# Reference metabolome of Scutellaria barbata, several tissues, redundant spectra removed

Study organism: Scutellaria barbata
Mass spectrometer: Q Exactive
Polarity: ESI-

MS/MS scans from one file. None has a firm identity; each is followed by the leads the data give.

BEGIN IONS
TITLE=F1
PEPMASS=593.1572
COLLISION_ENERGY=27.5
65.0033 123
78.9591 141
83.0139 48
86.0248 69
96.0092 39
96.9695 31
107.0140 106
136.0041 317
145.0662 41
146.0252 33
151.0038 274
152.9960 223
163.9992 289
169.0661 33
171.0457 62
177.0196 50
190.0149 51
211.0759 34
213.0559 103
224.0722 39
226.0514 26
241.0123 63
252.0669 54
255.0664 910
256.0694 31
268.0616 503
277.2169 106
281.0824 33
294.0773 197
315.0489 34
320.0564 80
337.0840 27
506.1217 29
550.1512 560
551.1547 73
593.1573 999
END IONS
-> Mass differences fit HNCO to 550.1512. Low-mass fragments fit 86.0248 C3H4NO2-, 83.0139 C4H3O2-. No formula scored well. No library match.

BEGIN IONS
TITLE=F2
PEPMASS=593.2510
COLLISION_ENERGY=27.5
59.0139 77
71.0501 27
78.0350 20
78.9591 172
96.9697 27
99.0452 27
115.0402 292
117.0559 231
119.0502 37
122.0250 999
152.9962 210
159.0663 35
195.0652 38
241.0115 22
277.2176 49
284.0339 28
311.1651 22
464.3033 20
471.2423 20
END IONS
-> Low-mass fragments fit 117.0559 C5H9O3-, 115.0402 C5H7O3-, 59.0139 C2H3O2-. No formula scored well. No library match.

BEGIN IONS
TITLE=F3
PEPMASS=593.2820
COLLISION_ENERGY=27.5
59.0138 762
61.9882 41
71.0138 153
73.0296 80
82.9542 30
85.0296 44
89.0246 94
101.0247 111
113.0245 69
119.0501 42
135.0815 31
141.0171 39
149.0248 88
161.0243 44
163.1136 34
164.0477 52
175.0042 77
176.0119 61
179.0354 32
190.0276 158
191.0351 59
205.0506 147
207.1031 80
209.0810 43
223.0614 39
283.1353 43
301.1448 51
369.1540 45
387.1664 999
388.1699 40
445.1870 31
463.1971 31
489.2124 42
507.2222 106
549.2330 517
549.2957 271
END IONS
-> Tentative composition C27H45O14-. Confidence 0.65.
Peaks: 59.0138 = C2H3O2-; 71.0138 = C3H3O2-; 73.0296 = C3H5O2-; 85.0296 = C4H5O2-; 89.0246 = C3H5O3-; 101.0247 = C4H5O3-; 113.0245 = C5H5O3-; 119.0501 = C8H7O-; 149.0248 = C8H5O3-; 161.0243 = C9H5O3-; 190.0276 = C10H6O4-•; 191.0351 = C10H7O4-; 205.0506 = C11H9O4-; 207.1031 = C12H15O3-; 283.1353 = C18H19O3-; 301.1448 = C18H21O4-; 387.1664 = C18H27O9-; 489.2124 = C26H33O9-

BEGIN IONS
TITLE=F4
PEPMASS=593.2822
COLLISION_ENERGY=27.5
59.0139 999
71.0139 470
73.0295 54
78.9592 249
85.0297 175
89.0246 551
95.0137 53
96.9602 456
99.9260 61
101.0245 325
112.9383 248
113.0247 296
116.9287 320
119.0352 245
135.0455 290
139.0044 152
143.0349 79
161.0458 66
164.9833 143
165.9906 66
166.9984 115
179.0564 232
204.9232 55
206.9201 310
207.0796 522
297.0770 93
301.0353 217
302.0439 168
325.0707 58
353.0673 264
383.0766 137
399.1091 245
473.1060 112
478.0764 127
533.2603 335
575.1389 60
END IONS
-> Tentative composition C27H45O14-. Confidence 0.87.
Peaks: 59.0139 = C2H3O2-; 71.0139 = C3H3O2-; 73.0295 = C3H5O2-; 85.0297 = C4H5O2-; 89.0246 = C3H5O3-; 95.0137 = C5H3O2-; 101.0245 = C4H5O3-; 113.0247 = C5H5O3-; 119.0352 = C4H7O4-; 135.0455 = C8H7O2-; 143.0349 = C6H7O4-; 161.0458 = C6H9O5-; 179.0564 = C6H11O6-; 297.0770 = C17H13O5-; 301.0353 = C15H9O7-; 302.0439 = C15H10O7-•; 533.2603 = C25H41O12-

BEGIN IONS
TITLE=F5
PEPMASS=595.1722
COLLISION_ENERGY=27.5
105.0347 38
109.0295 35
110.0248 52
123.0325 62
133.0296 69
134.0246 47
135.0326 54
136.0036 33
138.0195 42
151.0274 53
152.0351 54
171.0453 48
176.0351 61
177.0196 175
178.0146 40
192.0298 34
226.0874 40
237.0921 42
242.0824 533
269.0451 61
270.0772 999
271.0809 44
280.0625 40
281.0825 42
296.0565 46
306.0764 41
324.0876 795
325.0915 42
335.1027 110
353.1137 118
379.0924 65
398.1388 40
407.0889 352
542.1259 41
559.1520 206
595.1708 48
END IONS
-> Mass differences fit 2 H2O to 559.1520. Low-mass fragments fit 152.0351 C7H6NO3-, 110.0248 C5H4NO2-. Formula candidates: C33H27N2O9-, score 0.36. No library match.

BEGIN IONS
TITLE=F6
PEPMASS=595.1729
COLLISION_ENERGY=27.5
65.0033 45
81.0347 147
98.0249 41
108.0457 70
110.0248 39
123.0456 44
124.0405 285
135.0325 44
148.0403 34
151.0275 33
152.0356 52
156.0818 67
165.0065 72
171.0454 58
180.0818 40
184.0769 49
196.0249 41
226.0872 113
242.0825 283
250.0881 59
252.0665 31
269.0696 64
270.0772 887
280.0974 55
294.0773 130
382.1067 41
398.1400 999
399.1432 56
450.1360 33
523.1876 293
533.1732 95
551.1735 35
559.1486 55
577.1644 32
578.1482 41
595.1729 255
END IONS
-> Formula candidates: C33H27N2O9-, score 0.72; C34H31N2O4S2-, score 0.23. The first would be C33H28N2O9 as [M-H]-. Under C33H27N2O9-: fragments: 578.1482 C33H24NO9-, 533.1732 C32H25N2O6-, 523.1876 C31H27N2O6-, 398.1400 C25H20NO4-, 294.0773 C17H12NO4-, 280.0974 C17H14NO3-, 270.0772 C15H12NO4-, 250.0881 C16H12NO2-, 242.0825 C14H12NO3-, 226.0872 C14H12NO2-, 196.0249 C8H6NO5-, 184.0769 C12H10NO-, 180.0818 C13H10N-, 171.0454 C11H7O2-, 156.0818 C11H10N-, 152.0356 C7H6NO3-, 124.0405 C6H6NO2-, 123.0456 C7H7O2-, 108.0457 C6H6NO-, 98.0249 C4H4NO2-, 81.0347 C5H5O-, 65.0033 C4HO-. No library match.

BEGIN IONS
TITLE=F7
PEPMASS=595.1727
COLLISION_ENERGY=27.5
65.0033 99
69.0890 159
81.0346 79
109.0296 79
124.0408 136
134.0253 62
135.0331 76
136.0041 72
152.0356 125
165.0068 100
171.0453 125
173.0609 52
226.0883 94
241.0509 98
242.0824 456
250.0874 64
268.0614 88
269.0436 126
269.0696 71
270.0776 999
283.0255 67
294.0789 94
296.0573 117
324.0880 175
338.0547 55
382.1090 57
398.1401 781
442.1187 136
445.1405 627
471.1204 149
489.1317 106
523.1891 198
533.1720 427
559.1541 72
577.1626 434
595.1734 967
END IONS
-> Mass differences fit H2O to 577.1626. Formula candidates: C33H27N2O9-, score 0.70. The first would be C33H28N2O9 as [M-H]-. Under C33H27N2O9-: fragment formulas: 577.1626 C33H25N2O8-, 533.1720 C32H25N2O6-, 523.1891 C31H27N2O6-, 489.1317 C26H21N2O8-, 471.1204 C26H19N2O7-, 445.1405 C25H21N2O6-, 398.1401 C25H20NO4-, 382.1090 C24H16NO4-, 324.0880 C18H14NO5-, 296.0573 C16H10NO5-, 270.0776 C15H12NO4-, 268.0614 C15H10NO4-, 250.0874 C16H12NO2-, 242.0824 C14H12NO3-, 241.0509 C14H9O4-, 226.0883 C14H12NO2-, 173.0609 C11H9O2-, 171.0453 C11H7O2-, 152.0356 C7H6NO3-, 134.0253 C7H4NO2-, 124.0408 C6H6NO2-, 109.0296 C6H5O2-, 81.0346 C5H5O-, 65.0033 C4HO-. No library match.

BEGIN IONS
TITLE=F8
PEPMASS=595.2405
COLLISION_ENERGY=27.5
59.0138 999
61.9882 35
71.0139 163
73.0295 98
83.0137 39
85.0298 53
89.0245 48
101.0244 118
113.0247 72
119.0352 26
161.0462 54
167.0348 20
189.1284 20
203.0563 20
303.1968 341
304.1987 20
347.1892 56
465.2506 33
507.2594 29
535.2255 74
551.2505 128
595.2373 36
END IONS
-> Tentative composition C29H39O13-. Confidence 0.51.
Peaks: 59.0138 = C2H3O2-; 71.0139 = C3H3O2-; 73.0295 = C3H5O2-; 85.0298 = C4H5O2-; 89.0245 = C3H5O3-; 101.0244 = C4H5O3-; 113.0247 = C5H5O3-; 161.0462 = C6H9O5-; 303.1968 = C19H27O3-; 551.2505 = C28H39O11-; 595.2373 = C29H39O13- precursor

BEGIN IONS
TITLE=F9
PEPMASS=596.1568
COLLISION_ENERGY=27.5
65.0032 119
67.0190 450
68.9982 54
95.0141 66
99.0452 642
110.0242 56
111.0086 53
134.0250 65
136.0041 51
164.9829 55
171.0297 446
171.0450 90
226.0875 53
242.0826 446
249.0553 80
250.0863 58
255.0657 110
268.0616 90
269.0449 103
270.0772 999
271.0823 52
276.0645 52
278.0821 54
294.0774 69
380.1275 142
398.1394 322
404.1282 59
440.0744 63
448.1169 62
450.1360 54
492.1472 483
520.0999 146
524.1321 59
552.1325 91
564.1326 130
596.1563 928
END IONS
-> Mass differences fit CH4O to 564.1326. Low-mass fragments fit 111.0086 C5H3O3-, 99.0452 C5H7O2-, 95.0141 C5H3O2-, 67.0190 C4H3O-. No formula scored well. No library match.

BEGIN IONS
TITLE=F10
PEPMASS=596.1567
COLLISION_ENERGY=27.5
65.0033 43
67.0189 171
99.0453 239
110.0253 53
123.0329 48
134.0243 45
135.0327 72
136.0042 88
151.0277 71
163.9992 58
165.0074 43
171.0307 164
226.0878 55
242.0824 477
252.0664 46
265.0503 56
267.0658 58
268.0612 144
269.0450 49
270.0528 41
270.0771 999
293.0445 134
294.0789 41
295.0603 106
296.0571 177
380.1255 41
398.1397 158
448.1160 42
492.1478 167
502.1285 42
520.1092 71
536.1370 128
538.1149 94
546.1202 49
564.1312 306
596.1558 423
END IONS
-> Mass differences fit CH4O to 564.1312, C2H4O2 to 536.1370. Low-mass fragments fit 171.0307 C7H7O5-, 110.0253 C5H4NO2-, 99.0453 C5H7O2-, 67.0189 C4H3O-. No formula scored well. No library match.

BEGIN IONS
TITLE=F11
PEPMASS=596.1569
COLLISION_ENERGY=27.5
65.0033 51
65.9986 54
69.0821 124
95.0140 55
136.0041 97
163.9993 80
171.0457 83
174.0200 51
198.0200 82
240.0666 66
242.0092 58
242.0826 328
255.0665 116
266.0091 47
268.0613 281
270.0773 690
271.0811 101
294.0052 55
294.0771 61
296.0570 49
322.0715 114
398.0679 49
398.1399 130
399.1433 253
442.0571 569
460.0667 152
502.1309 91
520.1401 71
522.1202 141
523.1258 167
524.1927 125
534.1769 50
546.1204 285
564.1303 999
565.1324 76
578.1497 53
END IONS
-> Mass differences fit CH4O to 564.1303. Low-mass fragments fit 95.0140 C5H3O2-. No formula scored well. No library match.

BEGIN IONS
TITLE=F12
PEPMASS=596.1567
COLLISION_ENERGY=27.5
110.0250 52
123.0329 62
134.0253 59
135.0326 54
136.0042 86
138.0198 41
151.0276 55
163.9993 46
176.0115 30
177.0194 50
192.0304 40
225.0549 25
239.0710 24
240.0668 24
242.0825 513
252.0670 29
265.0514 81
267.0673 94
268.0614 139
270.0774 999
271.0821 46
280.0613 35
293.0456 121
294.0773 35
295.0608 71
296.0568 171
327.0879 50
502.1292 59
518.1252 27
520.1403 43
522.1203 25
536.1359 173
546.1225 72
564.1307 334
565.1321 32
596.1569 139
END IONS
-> Mass differences fit CH4O to 564.1307, C2H4O2 to 536.1359. Formula candidates: C33H26NO10-, score 0.74. The first would be C33H27NO10 as [M-H]-. Under C33H26NO10-: peaks explained: 564.1307 C32H22NO9-, 536.1359 C31H22NO8-, 520.1403 C31H22NO7-, 502.1292 C31H20NO6-, 327.0879 C18H15O6-, 296.0568 C16H10NO5-, 295.0608 C17H11O5-, 293.0456 C17H9O5-, 270.0774 C15H12NO4-, 268.0614 C15H10NO4-, 267.0673 C16H11O4-, 265.0514 C16H9O4-, 242.0825 C14H12NO3-, 192.0304 C9H6NO4-, 177.0194 C9H5O4-, 138.0198 C6H4NO3-, 134.0253 C7H4NO2-, 110.0250 C5H4NO2-. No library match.

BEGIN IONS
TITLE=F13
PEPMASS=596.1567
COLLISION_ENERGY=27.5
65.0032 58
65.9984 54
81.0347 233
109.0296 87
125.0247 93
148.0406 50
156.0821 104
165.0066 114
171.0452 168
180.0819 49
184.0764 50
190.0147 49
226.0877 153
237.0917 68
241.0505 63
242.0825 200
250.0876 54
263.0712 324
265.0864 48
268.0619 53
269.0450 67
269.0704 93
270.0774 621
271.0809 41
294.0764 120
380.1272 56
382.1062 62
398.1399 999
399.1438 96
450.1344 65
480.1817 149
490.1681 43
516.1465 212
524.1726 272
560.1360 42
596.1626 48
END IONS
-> Formula candidates: C33H26NO10-, score 0.86. The first would be C33H27NO10 as [M-H]-. Under C33H26NO10-: peaks explained: 560.1360 C33H22NO8-, 524.1726 C31H26NO7-, 516.1465 C32H22NO6-, 490.1681 C31H24NO5-, 480.1817 C30H26NO5-, 450.1344 C28H20NO5-, 398.1399 C25H20NO4-, 270.0774 C15H12NO4-, 269.0450 C15H9O5-, 268.0619 C15H10NO4-, 265.0864 C17H13O3-, 263.0712 C17H11O3-, 250.0876 C16H12NO2-, 242.0825 C14H12NO3-, 241.0505 C14H9O4-, 237.0917 C16H13O2-, 226.0877 C14H12NO2-, 184.0764 C12H10NO-, 180.0819 C13H10N-, 171.0452 C11H7O2-, 156.0821 C11H10N-, 148.0406 C8H6NO2-, 125.0247 C6H5O3-, 109.0296 C6H5O2-, 81.0347 C5H5O-, 65.9984 C3NO-, 65.0032 C4HO-. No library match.

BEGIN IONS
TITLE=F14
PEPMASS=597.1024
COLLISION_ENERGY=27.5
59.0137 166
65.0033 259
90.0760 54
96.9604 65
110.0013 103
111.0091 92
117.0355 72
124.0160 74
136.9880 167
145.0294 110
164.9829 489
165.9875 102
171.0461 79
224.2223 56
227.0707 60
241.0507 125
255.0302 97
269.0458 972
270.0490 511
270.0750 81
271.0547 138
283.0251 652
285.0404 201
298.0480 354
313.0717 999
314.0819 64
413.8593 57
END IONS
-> Tentative composition C26H26ClO14-. Confidence 0.51.
Peaks: 59.0137 = C2H3O2-; 65.0033 = C4HO-; 111.0091 = C5H3O3-; 117.0355 = C8H5O-; 145.0294 = C9H5O2-; 171.0461 = C11H7O2-; 227.0707 = C14H11O3-; 241.0507 = C14H9O4-; 269.0458 = C15H9O5-; 285.0404 = C15H9O6-; 298.0480 = C16H10O6-•; 313.0717 = C17H13O6-

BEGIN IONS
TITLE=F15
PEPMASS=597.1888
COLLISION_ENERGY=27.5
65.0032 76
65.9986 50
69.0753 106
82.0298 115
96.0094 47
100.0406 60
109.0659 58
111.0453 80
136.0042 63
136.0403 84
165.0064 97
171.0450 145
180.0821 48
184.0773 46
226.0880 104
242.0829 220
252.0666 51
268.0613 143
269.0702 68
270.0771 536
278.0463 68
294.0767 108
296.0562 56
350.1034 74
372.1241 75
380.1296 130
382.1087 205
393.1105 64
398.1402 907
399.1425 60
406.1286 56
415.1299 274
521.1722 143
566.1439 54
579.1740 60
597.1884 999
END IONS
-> Low-mass fragments fit 111.0453 C6H7O2-, 109.0659 C7H9O-, 100.0406 C4H6NO2-, 96.0094 C4H2NO2-, 82.0298 C4H4NO-. Formula candidates: C33H29N2O9-, score 0.09. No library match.
